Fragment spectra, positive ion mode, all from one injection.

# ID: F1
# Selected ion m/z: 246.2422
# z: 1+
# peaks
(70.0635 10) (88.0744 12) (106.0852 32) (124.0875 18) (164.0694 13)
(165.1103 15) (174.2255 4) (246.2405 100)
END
Best ion formula, uncertain: C14H32NO2+. Eluted at 925 s.

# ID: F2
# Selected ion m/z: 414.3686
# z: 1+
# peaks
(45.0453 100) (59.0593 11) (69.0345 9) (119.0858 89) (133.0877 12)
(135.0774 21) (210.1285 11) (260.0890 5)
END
Formula candidates: C23H48N3O3+, score 0.54. If right, neutral C23H47N3O3, [M+H]+. Under C23H48N3O3+: assigned ions: 119.0858 C9H11+, 59.0593 C2H7N2+. Eluted at 926 s.

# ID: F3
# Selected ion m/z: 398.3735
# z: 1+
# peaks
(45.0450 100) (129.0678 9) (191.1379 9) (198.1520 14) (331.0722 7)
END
Formula candidates: C23H48N3O2+, score 0.23. Eluted at 928 s.

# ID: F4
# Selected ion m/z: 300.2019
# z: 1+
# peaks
(43.0543 22)(C3H7+) (45.0340 96)(C2H5O+) (83.0832 15) (88.0489 26) (89.0587 98)(C4H9O2+ (*CCOCCO))
(133.0865 100)(C6H13O3+ (*CCOCCOCCO)) (177.1137 14) (210.1840 26) (211.1827 10) (282.2186 9)
(283.1795 28) (297.0640 4)
END
Likely Hexaethylene glycol, OCCOCCOCCOCCOCCOCCO (C12H26O7, [M+NH4]+). Estimated probability 0.87. Eluted at 929 s.
Candidates for C12H26O7 [M+NH4]+, with the chance of each: Hexaethylene glycol, OCCOCCOCCOCCOCCOCCO, p=0.87; other, p=0.13

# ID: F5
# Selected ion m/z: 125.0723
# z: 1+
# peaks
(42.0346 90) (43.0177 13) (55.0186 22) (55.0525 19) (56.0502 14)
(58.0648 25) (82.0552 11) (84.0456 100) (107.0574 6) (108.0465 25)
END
Precursor loses NH3 to 108.0465. Low-mass fragments fit 58.0648 C3H8N+, 56.0502 C3H6N+, 55.0186 C3H3O+, 43.0177 C2H3O+, 42.0346 C2H4N+. Eluted at 931 s.

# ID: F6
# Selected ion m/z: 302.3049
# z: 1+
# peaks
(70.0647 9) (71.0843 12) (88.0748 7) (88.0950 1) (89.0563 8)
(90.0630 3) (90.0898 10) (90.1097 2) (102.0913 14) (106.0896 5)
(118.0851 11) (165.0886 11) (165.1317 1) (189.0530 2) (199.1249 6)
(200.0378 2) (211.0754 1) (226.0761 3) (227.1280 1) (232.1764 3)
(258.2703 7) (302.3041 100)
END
Ion formula C18H40NO2+; adduct and structure open. Eluted at 933 s.

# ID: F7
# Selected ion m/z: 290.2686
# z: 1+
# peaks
(56.0514 8) (57.0706 14)(C4H9+) (60.0448 6)(C2H6NO+) (71.0860 12)(C5H11+) (72.0798 4)(C4H10N+)
(74.0607 27)(C3H8NO+) (85.1020 9)(C6H13+) (87.0977 6) (88.0762 4)(C4H10NO+) (101.0603 6)(C5H9O2+)
(106.0856 6)(C4H12NO2+) (118.0827 6) (122.0801 19)(C4H12NO3+) (182.0838 5) (201.1118 7)
(242.2467 74)(C15H32NO+ loss of CH4O2) (248.1489 4) (290.2691 100)(precursor)
END
Tentatively N,N-bis(2-hydroxyethyl)dodecan-1-amine oxide, CCCCCCCCCCCC[N+]([O-])(CCO)CCO or a related isomer (C16H35NO3, [M+H]+). Estimated probability 0.50. Eluted at 938 s.
Candidates for C16H35NO3 [M+H]+, with the chance of each: N,N-bis(2-hydroxyethyl)dodecan-1-amine oxide, CCCCCCCCCCCC[N+]([O-])(CCO)CCO, p=0.29; other, p=0.71

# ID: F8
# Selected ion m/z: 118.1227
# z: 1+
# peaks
(44.0501 38)(C2H6N+ loss of C4H10O) (45.0344 23)(C2H5O+ loss of C4H11N) (58.0654 80)(C3H8N+ loss of C3H8O) (59.0732 100) (72.0813 31)(C4H10N+ loss of C2H6O)
(74.0970 11)(C4H12N+ loss of C2H4O) (100.1124 22)(C6H14N+ loss of H2O) (118.1226 14)(precursor)
END
Likely N,N-Diethylethanolamine, CCN(CC)CCO (C6H15NO, [M+H]+). Estimated probability 0.80. Eluted at 942 s.
Candidates for C6H15NO [M+H]+, with the chance of each: N,N-Diethylethanolamine, CCN(CC)CCO, p=0.80; other, p=0.20

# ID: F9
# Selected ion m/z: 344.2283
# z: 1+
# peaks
(43.0541 15)(C3H7+) (45.0342 85)(C2H5O+) (45.0454 100) (83.0847 5)(C6H11+) (89.0593 82)(C4H9O2+)
(98.9196 20) (133.0855 81)(C6H13O3+) (177.1094 13) (255.2064 18) (256.1547 7)(C13H22NO4+ loss of CH12O4)
(283.2619 4) (291.1899 12) (315.2334 17) (327.1999 43)(C14H31O8+ loss of NH3)
END
Ion formula C14H34NO8+; adduct and structure open. Class: Organooxygen compounds. Estimated probability 0.99. Eluted at 951 s.

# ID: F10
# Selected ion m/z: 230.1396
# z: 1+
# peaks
(42.0337 7)(C2H4N+) (44.0502 12)(C2H6N+) (58.0649 15)(C3H8N+) (62.0598 5) (66.0338 17)(C4H4N+)
(71.0836 4) (82.0656 11)(C5H8N+) (83.0694 9) (107.0547 5) (124.0872 37)(C6H10N3+)
(148.0849 33) (149.0842 6) (189.1074 7) (190.1125 5) (212.2348 8)
(230.1390 100)(precursor)
END
Ion formula C12H16N5+; adduct and structure open. A better scan would help confirm this. Estimated probability 0.92. Eluted at 953 s.

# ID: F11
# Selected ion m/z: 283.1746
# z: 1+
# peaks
(45.0339 100)(C2H5O+) (89.0586 98)(C4H9O2+) (95.0837 7) (98.9185 6) (109.0958 11)
(139.0738 8) (151.0966 8)(C6H15O4+) (177.0867 23) (223.1469 8)
END
Best ion formula, uncertain: C12H27O7+. Another ion of the same compound would help confirm this. Estimated probability 0.75. Eluted at 953 s.

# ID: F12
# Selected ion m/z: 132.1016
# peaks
(42.0344 49)(C2H4N+ loss of C4H10O2) (44.0495 32)(C2H6N+ loss of C4H8O2) (45.0344 78)(C2H5O+ loss of C4H9NO) (62.9293 100) (70.0652 92)(C4H8N+ loss of C2H6O2)
(88.0752 20)(C4H10NO+ loss of C2H4O) (92.0577 10) (114.0891 12) (132.1004 15)(precursor)
END
Ion formula C6H14NO2+; adduct and structure open. Class: Oxazinanes. Estimated probability 0.95. Eluted at 956 s.

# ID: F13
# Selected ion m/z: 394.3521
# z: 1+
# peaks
(45.0346 74) (71.0849 46)(C5H11+) (85.1014 28)(C6H13+) (87.0428 38)(C4H7O2+) (89.0591 80)
(133.0847 26) (134.0906 12) (164.1083 12) (195.1211 100)(C8H19O5+) (200.1458 6)
(221.1743 39)(C11H25O4+) (236.1604 18) (237.0853 11) (237.1055 17) (294.1161 26)
(376.3141 7)
END
Likely formula C21H44O5 ([M+NH4]+, ion C21H48NO5+). Estimated probability 0.71. Eluted at 959 s.
Candidates for C21H44O5 [M+NH4]+, with the chance of each: 2-[2-[2-(2-tridecoxyethoxy)ethoxy]ethoxy]ethanol, CCCCCCCCCCCCCOCCOCCOCCOCCO, p=0.49; other, p=0.51

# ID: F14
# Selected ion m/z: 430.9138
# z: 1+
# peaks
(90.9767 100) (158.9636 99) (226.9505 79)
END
Probably not a sample metabolite as such: salt cluster ion, C6H6O12Na7+. Estimated probability 0.84. Eluted at 967 s.

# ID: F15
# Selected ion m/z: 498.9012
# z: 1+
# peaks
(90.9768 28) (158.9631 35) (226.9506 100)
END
Likely inorganic or metal-containing ion. Estimated probability 0.80. Eluted at 969 s.

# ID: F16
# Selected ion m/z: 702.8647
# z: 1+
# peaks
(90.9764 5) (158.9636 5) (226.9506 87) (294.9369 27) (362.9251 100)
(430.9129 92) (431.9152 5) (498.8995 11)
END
Probably not a sample metabolite as such: salt cluster ion, C10H10O20Na11+. Estimated probability 0.89. Eluted at 972 s.

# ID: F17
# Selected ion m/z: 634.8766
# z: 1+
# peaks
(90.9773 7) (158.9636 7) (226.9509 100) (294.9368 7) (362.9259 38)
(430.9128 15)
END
Likely inorganic or metal-containing ion. Estimated probability 0.80. Eluted at 973 s.

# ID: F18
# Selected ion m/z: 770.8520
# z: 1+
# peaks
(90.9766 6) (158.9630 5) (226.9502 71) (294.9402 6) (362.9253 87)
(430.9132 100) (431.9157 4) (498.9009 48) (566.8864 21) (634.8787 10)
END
Probably not a sample metabolite as such: salt cluster ion, C11H7O18F6Na10+. Estimated probability 0.90. Eluted at 976 s.

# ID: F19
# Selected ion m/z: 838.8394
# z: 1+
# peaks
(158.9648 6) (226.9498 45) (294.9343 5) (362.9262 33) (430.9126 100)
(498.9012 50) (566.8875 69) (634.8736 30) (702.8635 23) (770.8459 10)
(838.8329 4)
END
Probably not a sample metabolite as such: salt cluster ion, C12H8O20F6Na11+. Estimated probability 0.92. Eluted at 978 s.

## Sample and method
Source: Homo sapiens
MS platform: 6545 Q-TOF LC/MS
This injection: dose: 2 uL injection
Study: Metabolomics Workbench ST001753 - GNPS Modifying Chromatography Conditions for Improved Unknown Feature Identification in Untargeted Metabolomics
